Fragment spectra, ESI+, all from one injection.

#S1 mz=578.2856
strong (>30%): 578.2852 [C24H44N5O9S+ (precursor)] 576.2949 575.2813 428.2127 376.1907 350.1379 [C13H24N3O6S+] 331.1612 314.1713 245.1286 [C14H17N2O2+] 229.1543 [C11H21N2O3+] 148.0421 [C5H10NO2S+] 120.0466 [C4H10NOS+]
medium (5-30%): 332.1263 [C13H22N3O5S+] 288.1925 266.1245 217.1223 [C14H17O2+] 185.0919 [C8H13N2O3+] 120.0803 [C8H10N+]
Call: C24H44N5O9S+; most likely C24H43N5O9S as [M+H]+. No structure assigned. Observed at 95 s.
Ranked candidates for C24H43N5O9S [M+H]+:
0.07 CC(C)CC(NC(=O)C1CCCN1C(=O)C(CCS(C)=O)NC(=O)C(NC(=O)C(N)C(C)O)C(C)O)C(=O)O (in silico)
0.03 CCC(C)C(NC(=O)C1CCCN1C(=O)C(CCS(C)=O)NC(=O)C(NC(=O)C(N)C(C)O)C(C)O)C(=O)O (in silico)
0.90 other

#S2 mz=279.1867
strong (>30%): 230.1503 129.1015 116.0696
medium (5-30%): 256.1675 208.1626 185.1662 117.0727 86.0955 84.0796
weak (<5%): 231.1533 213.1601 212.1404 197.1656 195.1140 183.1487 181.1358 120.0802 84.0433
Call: Low-mass fragments fit 116.0696 C5H10NO2+, 86.0955 C5H12N+, 84.0796 C5H10N+. Commonly read as 86.0955 (leucine or isoleucine immonium), 84.0796 (lysine or pipecolate immonium), though other structures fit. Observed at 95 s.

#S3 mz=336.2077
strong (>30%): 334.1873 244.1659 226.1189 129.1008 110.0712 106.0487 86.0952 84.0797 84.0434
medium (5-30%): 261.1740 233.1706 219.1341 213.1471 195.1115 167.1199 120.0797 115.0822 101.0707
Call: Precursor loses C2H5NO2 to 261.1740. Low-mass fragments fit 106.0487 C3H8NO3+, 101.0707 C4H9N2O+, 86.0952 C5H12N+, 84.0797 C5H10N+. Commonly read as 86.0952 (leucine or isoleucine immonium), 84.0797 (lysine or pipecolate immonium), though other structures fit. Observed at 96 s.

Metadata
Species: Escherichia coli
Mass spectrometer: maXis 4G
Extract: solid-phase extraction, methanol eluate
Material: culture supernatant
Medium: tryptic soy broth
Project: AMG Bloom Attack
